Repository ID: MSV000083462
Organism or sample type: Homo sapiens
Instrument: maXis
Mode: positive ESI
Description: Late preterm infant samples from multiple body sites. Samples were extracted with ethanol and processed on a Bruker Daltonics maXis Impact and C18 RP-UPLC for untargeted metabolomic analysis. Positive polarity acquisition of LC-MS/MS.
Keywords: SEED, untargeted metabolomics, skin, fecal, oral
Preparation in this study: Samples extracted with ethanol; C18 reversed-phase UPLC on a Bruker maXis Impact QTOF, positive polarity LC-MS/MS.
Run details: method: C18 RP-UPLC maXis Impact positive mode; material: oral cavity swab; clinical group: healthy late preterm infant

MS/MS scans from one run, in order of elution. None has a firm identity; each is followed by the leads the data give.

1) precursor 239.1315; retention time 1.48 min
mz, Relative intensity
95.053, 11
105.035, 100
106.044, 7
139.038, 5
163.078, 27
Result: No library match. Formula candidates: C13H20ClN2+ (score 0.10, explains 54%).

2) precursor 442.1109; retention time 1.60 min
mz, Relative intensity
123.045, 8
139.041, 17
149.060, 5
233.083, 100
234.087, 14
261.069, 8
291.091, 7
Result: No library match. Formula candidates: C17H20N3O11+ (score 0.46, explains 100%).

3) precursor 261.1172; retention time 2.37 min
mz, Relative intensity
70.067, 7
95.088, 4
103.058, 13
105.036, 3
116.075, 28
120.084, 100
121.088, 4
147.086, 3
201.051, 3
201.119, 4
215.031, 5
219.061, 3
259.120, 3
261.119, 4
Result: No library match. Formula candidates: C13H17N4S+ (score 0.52, explains 62%). Under C13H17N4S+: peaks explained: 103.058 C5H11S+, 70.067 C4H8N+.
